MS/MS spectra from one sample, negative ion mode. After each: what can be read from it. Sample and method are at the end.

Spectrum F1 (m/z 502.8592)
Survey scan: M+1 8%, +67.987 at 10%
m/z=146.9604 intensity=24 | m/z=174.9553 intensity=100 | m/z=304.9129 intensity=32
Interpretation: Reads as inorganic or metal-containing ion. Eluted at 50 s. Collision energy 35.

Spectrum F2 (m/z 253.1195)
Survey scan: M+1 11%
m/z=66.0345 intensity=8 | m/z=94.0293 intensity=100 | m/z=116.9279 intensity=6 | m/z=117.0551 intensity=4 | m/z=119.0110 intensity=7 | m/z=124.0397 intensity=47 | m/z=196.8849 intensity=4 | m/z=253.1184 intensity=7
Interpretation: Ranked ion formulas (unconfirmed): C12H17N2O4- 0.83. The first would be C12H18N2O4 as [M-H]-. Assuming C12H17N2O4-: assigned ions: 124.0397 C6H6NO2-, 117.0551 C5H9O3-, 94.0293 C5H4NO-, 66.0345 C4H4N-. Eluted at 341 s. Collision energy 35.

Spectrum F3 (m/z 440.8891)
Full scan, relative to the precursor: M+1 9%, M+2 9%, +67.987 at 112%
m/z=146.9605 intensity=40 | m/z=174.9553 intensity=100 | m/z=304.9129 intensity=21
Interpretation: Reads as inorganic or metal-containing ion. Eluted at 54 s. Collision energy 35.

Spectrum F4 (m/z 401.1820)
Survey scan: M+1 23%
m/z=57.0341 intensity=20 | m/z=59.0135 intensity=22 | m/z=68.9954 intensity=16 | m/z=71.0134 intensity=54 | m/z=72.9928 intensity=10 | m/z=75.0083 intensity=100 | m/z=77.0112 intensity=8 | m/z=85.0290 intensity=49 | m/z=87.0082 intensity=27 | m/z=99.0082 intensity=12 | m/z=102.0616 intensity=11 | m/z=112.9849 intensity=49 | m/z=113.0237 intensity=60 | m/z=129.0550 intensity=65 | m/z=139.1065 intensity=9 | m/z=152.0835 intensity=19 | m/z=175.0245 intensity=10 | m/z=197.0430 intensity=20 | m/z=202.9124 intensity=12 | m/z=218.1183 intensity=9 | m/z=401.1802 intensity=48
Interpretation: Likely formula C19H30O9 ([M-H]-, ion C19H29O9-). Eluted at 395 s. Collision energy 35.
Fragment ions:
- m/z 57.0341 C3H5O-
- m/z 59.0135 C2H3O2-
- m/z 71.0134 C3H3O2-
- m/z 72.9928 C2HO3-
- m/z 75.0083 C2H3O3-
- m/z 85.0290 C4H5O2-
- m/z 87.0082 C3H3O3-
- m/z 99.0082 C4H3O3-
- m/z 113.0237 C5H5O3-
- m/z 129.0550 C6H9O3-
- m/z 152.0835 C9H12O2-•
- m/z 175.0245 C6H7O6-
- m/z 401.1802 precursor

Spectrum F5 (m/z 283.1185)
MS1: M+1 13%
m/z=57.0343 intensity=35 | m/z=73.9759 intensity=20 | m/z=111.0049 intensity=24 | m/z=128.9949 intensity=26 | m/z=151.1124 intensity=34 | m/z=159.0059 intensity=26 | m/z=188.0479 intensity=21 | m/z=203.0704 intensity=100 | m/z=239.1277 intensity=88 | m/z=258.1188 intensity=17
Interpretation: Best ion formula, uncertain: C14H19O6-. Eluted at 450 s. Collision energy 35.
Fragment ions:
- m/z 57.0343 C3H5O-
- m/z 151.1124 C10H15O- (loss of C4H4O5)
- m/z 203.0704 C12H11O3- (loss of C2H8O3)
- m/z 239.1277 C13H19O4- (loss of CO2)

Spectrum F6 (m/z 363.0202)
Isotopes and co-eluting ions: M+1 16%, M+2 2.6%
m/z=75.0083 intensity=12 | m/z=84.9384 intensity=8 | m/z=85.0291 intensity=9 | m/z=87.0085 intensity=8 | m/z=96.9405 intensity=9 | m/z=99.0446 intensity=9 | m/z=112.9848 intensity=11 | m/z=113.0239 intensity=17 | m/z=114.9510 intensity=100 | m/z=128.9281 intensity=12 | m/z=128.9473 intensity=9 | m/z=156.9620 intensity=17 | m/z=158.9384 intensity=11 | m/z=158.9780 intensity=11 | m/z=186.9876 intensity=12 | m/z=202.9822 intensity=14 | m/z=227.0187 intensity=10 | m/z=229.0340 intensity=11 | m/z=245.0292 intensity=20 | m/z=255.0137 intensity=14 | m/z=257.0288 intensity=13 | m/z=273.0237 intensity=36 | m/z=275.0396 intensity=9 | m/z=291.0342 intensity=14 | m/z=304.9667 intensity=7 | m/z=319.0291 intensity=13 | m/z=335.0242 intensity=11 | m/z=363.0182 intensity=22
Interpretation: Losses from the precursor: CO to 335.0242, CO2 to 319.0291, C6H8O6 to 186.9876. Eluted at 423 s. Collision energy 35.

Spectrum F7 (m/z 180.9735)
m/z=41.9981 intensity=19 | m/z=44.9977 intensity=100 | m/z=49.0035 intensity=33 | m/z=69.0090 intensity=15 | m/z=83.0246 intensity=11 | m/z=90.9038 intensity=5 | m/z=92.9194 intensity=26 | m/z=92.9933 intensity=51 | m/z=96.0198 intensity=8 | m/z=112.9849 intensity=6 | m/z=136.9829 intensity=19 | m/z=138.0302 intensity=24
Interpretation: No annotation. The spectrum may be mixed. Eluted at 183 s. Collision energy 35.

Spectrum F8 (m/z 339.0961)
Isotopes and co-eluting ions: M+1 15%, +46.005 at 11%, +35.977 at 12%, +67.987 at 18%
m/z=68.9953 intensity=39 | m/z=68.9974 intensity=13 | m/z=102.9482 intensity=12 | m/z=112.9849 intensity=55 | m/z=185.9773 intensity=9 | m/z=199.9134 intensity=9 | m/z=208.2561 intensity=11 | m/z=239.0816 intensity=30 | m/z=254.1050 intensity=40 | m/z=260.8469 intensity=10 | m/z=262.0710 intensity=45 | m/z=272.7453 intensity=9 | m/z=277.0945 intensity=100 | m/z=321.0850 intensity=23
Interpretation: [M+Na-2H]- of C16H18N2O5; a weak lead is C=CC1=C(C)C(O)(C=C2NC(=O)C(CCC(=O)O)=C2C)NC1=O or something close to it. Another ion of the same compound would help confirm this. Eluted at 431 s. Collision energy 35.
Fragment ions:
- m/z 68.9953 CH2NaO2-
- m/z 68.9974 C3HO2-
- m/z 112.9849 C2H2NaO4-
- m/z 239.0816 C14H11N2O2- (loss of C2H5NaO3)
- m/z 254.1050 C15H14N2O2-•
- m/z 262.0710 C13H12NO5- (loss of C3H4NNa)
- m/z 277.0945 C15H14N2NaO2- (loss of CH2O3)

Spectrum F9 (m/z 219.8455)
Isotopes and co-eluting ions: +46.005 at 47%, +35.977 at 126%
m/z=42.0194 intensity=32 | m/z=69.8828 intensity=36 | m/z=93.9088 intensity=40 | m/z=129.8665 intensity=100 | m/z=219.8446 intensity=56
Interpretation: Reads as inorganic or metal-containing ion. Eluted at 218 s. Collision energy 35.

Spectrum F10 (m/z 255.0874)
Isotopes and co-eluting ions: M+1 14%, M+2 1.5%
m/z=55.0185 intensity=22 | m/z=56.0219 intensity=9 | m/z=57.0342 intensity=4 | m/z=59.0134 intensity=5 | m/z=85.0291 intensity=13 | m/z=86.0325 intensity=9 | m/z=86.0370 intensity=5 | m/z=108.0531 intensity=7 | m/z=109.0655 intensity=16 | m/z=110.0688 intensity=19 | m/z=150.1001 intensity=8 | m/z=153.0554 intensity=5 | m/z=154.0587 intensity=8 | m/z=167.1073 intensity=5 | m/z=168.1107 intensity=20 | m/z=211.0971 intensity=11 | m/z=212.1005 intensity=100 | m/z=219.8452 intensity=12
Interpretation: Likely formula C12H16O6 ([M-H]-, ion C12H15O6-). Much of the strong signal is not assigned to this ion. Eluted at 422 s. Collision energy 35.

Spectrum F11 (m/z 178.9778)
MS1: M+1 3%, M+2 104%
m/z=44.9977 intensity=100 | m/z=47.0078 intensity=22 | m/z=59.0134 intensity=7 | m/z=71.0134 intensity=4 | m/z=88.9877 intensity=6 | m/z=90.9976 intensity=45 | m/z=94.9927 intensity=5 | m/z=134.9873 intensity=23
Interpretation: Losses from the precursor: CO2 to 134.9873. Eluted at 170 s. Collision energy 35.

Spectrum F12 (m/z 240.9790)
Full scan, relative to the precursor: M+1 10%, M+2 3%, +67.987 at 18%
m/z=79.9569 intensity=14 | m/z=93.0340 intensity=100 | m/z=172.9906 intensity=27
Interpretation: Likely Phenylsulfate, O=S(=O)(O)Oc1ccccc1 (C6H6O4S, [M-H+HCOONa]-). Another ion of the same compound would help confirm this. Eluted at 381 s. Collision energy 35.
Fragment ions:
- m/z 93.0340 C6H5O- (loss of CHNaO5S)
- m/z 172.9906 C6H5O4S- (loss of CHNaO2)

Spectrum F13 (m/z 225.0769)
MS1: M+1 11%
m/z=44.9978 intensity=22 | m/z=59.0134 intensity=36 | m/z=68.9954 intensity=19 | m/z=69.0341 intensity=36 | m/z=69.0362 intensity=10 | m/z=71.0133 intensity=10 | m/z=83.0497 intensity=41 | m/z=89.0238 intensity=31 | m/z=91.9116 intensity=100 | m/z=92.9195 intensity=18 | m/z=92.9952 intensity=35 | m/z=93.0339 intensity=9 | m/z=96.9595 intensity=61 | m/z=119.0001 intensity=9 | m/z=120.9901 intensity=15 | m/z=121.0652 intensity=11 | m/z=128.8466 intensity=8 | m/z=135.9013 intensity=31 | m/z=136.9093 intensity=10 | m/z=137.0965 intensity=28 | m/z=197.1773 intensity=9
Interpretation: Ion formula C11H13O5-; adduct and structure open. Much of the strong signal is not assigned to this ion. Eluted at 446 s. Collision energy 35.

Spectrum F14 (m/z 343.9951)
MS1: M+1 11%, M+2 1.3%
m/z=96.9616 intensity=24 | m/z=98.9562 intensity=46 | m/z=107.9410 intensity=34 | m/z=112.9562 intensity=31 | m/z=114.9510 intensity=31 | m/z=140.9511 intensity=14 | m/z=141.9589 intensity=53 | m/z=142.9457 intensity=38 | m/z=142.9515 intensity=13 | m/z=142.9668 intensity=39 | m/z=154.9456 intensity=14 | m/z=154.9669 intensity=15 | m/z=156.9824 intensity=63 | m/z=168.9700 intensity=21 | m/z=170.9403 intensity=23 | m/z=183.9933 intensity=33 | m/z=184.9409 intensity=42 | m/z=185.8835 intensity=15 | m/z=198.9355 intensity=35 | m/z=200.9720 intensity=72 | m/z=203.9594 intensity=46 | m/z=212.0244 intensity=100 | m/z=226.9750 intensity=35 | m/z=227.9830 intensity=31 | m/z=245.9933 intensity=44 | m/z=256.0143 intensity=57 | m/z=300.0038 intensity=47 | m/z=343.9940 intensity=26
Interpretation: Reads as inorganic or metal-containing ion. Eluted at 208 s. Collision energy 35.

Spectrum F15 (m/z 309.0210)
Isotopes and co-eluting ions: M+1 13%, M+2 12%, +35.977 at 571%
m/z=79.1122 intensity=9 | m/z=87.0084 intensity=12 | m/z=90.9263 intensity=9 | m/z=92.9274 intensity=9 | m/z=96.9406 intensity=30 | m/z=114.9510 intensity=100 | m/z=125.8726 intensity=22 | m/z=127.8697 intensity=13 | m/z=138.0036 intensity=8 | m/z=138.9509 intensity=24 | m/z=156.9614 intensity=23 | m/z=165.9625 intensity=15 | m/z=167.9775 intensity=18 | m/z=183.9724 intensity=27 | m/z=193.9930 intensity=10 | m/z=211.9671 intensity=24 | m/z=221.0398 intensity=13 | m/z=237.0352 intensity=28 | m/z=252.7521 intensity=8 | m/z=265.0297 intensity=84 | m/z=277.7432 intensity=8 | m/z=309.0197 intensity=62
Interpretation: Reads as inorganic or metal-containing ion. Eluted at 85 s. Collision energy 35.

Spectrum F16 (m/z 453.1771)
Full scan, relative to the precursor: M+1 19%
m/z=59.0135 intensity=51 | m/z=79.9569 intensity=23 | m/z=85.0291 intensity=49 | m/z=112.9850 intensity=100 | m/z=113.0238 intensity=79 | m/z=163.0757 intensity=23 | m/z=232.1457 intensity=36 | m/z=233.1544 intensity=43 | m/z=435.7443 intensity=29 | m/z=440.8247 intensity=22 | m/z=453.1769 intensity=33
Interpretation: Best ion formula, uncertain: C22H29O10-. Eluted at 450 s. Collision energy 35.
Fragment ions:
- m/z 59.0135 C2H3O2-
- m/z 85.0291 C4H5O2-
- m/z 113.0238 C5H5O3-
- m/z 163.0757 C10H11O2-
- m/z 232.1457 C15H20O2-•
- m/z 233.1544 C15H21O2-
- m/z 453.1769 precursor

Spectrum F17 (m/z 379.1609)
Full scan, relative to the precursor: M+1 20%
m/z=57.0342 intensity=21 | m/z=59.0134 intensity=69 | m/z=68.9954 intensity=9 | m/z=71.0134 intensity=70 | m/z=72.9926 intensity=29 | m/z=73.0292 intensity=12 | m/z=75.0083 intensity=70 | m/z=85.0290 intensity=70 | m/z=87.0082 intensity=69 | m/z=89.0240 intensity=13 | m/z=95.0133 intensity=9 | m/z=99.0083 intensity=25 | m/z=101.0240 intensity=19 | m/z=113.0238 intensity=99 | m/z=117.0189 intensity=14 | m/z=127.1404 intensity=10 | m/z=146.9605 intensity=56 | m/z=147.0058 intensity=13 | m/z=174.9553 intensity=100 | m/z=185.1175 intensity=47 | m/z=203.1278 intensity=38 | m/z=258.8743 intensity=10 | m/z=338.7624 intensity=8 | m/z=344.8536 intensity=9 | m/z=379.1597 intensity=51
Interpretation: Likely formula C16H28O10 ([M-H]-, ion C16H27O10-). Eluted at 416 s. Collision energy 35.
Fragment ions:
- m/z 57.0342 C3H5O-
- m/z 59.0134 C2H3O2-
- m/z 71.0134 C3H3O2-
- m/z 72.9926 C2HO3-
- m/z 73.0292 C3H5O2-
- m/z 75.0083 C2H3O3-
- m/z 85.0290 C4H5O2-
- m/z 87.0082 C3H3O3-
- m/z 89.0240 C3H5O3-
- m/z 95.0133 C5H3O2-
- m/z 99.0083 C4H3O3-
- m/z 101.0240 C4H5O3-
- m/z 113.0238 C5H5O3-
- m/z 117.0189 C4H5O4-
- m/z 185.1175 C10H17O3- (loss of C6H10O7)
- m/z 203.1278 C10H19O4- (loss of C6H8O6)
- m/z 379.1597 precursor

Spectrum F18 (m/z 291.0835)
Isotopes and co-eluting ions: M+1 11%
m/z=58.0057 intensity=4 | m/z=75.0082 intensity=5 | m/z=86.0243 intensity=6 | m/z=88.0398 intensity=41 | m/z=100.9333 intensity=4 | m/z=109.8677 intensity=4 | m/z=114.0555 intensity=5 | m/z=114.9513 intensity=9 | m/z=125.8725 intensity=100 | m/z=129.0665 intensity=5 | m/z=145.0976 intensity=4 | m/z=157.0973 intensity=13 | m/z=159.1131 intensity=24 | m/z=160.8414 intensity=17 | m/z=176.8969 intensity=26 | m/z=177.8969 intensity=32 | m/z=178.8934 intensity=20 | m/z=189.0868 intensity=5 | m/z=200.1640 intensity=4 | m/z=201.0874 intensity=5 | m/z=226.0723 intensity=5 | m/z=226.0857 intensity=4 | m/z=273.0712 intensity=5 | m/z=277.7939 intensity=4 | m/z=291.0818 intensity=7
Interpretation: Ion formula C10H15N2O8-; adduct and structure open. Much of the strong signal is not assigned to this ion. Eluted at 124 s. Collision energy 35.

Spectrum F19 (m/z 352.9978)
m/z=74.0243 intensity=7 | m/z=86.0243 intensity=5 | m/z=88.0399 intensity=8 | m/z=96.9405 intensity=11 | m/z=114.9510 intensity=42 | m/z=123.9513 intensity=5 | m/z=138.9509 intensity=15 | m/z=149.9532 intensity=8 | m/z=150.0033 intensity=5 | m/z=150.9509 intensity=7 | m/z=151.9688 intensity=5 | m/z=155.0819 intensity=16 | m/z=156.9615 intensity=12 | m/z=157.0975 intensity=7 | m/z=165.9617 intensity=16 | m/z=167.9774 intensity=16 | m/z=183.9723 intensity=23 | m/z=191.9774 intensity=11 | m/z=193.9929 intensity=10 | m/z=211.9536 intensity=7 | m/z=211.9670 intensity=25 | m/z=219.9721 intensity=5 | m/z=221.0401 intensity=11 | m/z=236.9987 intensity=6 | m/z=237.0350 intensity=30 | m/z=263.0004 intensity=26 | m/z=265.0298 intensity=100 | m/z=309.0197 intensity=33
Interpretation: No confident match or formula. The spectrum may be mixed. Eluted at 76 s. Collision energy 35.

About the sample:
Species: Homo sapiens
MS platform: Thermo Orbitrap Fusion Lumos Tribrid
Preparation in this study: Bone marrow serum, untargeted LC-MS on Orbitrap Fusion Lumos, HILIC and reversed-phase columns, positive and negative ionisation.
Study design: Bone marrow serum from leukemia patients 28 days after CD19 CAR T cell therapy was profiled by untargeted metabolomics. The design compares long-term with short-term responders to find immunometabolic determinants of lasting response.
Time: day 28 after CAR T infusion
Material: bone marrow serum
Method: reversed-phase negative
Treatment: CD19 CAR T cell therapy
Clinical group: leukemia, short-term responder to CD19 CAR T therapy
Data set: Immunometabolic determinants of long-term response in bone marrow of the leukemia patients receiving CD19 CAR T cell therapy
